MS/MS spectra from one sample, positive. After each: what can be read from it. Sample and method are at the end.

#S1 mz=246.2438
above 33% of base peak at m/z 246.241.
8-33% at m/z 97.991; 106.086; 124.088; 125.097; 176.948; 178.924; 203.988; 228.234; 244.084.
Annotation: Tentative composition C14H32NO2+. tR 1.8 min.

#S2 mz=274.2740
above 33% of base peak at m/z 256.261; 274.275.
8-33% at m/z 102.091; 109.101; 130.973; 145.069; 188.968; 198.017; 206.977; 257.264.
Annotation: Tentative composition C16H36NO2+. tR 1.9 min.

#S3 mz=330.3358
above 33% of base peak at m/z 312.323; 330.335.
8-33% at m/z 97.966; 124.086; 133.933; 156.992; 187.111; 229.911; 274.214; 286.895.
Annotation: Tentative composition C20H44NO2+. tR 2.3 min.

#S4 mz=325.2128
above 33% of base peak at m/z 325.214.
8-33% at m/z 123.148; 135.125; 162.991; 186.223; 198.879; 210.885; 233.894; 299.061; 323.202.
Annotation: Ion formula C20H30NaO2+; adduct and structure open. This ion alone may not settle the call. Some main peaks are unassigned, so the spectrum may be mixed. tR 2.6 min.

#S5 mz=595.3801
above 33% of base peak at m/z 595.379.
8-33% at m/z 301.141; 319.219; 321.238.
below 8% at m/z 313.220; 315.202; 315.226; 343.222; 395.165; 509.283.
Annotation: Ion formula C31H56NaO9+; adduct and structure open. This ion alone may not settle the call. tR 2.6 min.

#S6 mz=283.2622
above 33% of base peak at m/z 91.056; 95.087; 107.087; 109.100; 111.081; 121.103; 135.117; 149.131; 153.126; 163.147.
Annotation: Ion formula C18H35O2+; adduct and structure open. A better scan would help confirm this. Estimated probability 0.97. tR 2.6 min.
Fragment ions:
91.056: C7H7+
95.087: C7H11+
107.087: C8H11+
109.100: C8H13+
111.081: C7H11O+
121.103: C9H13+
135.117: C10H15+
149.131: C11H17+
153.126: C10H17O+

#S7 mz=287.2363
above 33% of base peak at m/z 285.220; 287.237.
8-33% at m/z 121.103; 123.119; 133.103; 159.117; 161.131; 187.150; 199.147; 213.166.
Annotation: Ion formula C20H31O+; adduct and structure open. tR 3.0 min.

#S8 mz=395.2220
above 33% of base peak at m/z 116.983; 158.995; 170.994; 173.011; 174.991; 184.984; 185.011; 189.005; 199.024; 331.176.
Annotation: Likely metal adduct ion. A better scan would help confirm this. Estimated probability 0.62. tR 3.1 min.

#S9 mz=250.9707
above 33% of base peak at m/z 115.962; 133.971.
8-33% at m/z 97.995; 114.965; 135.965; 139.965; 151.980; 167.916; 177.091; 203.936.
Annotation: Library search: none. Formula candidates: C7H8ClN2O2S2+, score 0.21. tR 3.9 min.

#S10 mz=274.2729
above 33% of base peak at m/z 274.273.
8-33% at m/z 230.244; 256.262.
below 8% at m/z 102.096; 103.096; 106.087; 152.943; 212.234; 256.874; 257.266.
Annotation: Tentative composition C16H36NO2+. tR 5.9 min.

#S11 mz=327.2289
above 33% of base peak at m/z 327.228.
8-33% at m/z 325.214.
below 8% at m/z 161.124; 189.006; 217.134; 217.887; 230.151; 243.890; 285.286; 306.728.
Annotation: Tentative composition C20H32NaO2+. This ion alone may not settle the call. tR 6.6 min.

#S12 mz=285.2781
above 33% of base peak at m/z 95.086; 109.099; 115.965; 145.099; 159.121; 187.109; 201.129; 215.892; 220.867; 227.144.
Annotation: Tentative composition C18H37O2+. A better scan would help confirm this. Some main peaks are unassigned, so the spectrum may be mixed. tR 6.8 min.

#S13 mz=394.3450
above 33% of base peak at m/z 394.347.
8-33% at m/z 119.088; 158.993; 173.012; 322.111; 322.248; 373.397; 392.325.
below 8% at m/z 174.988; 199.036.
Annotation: Tentative composition C28H44N+. A better scan would help confirm this. tR 6.9 min.

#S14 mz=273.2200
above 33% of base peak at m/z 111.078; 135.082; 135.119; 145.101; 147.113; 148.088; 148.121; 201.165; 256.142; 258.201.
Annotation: Ion formula C19H29O+; adduct and structure open. A better scan would help confirm this. Some main peaks are unassigned, so the spectrum may be mixed. tR 7.0 min.

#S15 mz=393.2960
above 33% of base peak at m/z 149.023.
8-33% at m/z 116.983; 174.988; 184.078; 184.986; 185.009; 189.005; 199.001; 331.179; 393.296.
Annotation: Tentative composition C22H42NaO4+. A better scan would help confirm this. tR 7.1 min.

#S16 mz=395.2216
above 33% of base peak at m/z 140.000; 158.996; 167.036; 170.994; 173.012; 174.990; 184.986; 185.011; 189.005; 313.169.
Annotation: Likely metal adduct ion. A better scan would help confirm this. Estimated probability 0.62. tR 7.2 min.

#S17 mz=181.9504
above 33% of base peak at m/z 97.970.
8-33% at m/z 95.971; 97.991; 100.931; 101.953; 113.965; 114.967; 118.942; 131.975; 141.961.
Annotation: Likely inorganic or metal-containing ion. A better scan would help confirm this. Estimated probability 0.78. tR 8.0 min.

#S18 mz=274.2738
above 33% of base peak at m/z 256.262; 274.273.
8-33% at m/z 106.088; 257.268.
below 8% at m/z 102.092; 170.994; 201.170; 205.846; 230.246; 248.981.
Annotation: Tentative composition C16H36NO2+. Estimated probability 0.89. tR 10.0 min.
Chance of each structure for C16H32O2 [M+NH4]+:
Palmitic acid, CCCCCCCCCCCCCCCC(=O)O 0.25
not listed 0.75
Fragment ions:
102.092: C5H12NO+
106.088: C4H12NO2+
230.246: C14H32NO+ loss of C2H4O
256.262: C16H34NO+ loss of H2O
274.273: C16H36NO2+ (precursor)

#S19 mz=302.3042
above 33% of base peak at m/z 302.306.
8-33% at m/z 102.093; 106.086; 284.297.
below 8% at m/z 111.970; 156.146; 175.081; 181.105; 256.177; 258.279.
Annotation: Tentative composition C18H40NO2+. tR 10.1 min.

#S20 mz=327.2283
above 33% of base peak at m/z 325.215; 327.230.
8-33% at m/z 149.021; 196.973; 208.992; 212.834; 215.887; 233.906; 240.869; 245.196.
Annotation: Tentative composition C20H32NaO2+. This ion alone may not settle the call. Some main peaks are unassigned, so the spectrum may be mixed. tR 10.6 min.

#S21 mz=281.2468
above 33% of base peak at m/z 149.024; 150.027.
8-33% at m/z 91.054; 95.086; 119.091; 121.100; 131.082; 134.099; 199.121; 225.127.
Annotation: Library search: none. No confident formula. tR 10.8 min.

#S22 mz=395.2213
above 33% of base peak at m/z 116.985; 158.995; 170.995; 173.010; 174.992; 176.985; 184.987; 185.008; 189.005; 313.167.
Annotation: Likely metal adduct ion. A better scan would help confirm this. Estimated probability 0.69. tR 11.2 min.

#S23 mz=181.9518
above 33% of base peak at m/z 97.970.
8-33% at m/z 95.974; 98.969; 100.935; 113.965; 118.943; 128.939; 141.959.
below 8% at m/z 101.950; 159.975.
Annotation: Likely inorganic or metal-containing ion. Estimated probability 0.80. tR 12.0 min.

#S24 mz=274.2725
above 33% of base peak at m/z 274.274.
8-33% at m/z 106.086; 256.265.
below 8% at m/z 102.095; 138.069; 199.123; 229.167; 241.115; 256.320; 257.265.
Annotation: Tentative composition C16H36NO2+. tR 13.9 min.

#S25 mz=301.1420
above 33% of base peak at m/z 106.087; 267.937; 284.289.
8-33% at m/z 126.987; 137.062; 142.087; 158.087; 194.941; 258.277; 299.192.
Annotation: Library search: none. No confident formula. Fragments with one fitting formula: 106.087 C4H12NO2+. tR 14.1 min.

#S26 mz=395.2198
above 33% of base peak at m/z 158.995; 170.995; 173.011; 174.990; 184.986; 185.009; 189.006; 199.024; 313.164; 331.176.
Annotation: Likely metal adduct ion. A better scan would help confirm this. Estimated probability 0.62. tR 15.2 min.

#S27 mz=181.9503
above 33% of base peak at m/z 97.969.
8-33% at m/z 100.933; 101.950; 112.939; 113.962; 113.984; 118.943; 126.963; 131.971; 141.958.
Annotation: Likely inorganic or metal-containing ion. A better scan would help confirm this. Estimated probability 0.78. tR 16.4 min.

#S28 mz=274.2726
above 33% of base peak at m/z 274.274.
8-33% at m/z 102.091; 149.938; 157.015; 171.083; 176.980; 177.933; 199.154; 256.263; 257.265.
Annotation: Tentative composition C16H36NO2+. A better scan would help confirm this. tR 17.9 min.

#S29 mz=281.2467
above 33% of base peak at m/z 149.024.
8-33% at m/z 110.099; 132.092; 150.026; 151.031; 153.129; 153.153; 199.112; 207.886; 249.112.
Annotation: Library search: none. No confident formula. Fragments with one fitting formula: 153.129 C10H17O+. tR 18.8 min.

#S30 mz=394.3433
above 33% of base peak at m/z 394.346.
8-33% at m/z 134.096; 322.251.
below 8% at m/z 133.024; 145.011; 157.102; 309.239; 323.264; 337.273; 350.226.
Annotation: Tentative composition C28H44N+. A better scan would help confirm this. tR 18.8 min.

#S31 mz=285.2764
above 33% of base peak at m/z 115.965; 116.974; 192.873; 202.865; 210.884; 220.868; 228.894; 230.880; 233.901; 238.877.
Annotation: Likely inorganic or metal-containing ion. A better scan would help confirm this. Estimated probability 0.64. tR 19.4 min.

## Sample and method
Organism: Homo sapiens
Mass spectrometer: maXis
Study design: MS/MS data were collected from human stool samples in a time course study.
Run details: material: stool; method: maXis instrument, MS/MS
Data set: Human Stool Study from Human Stool
Repository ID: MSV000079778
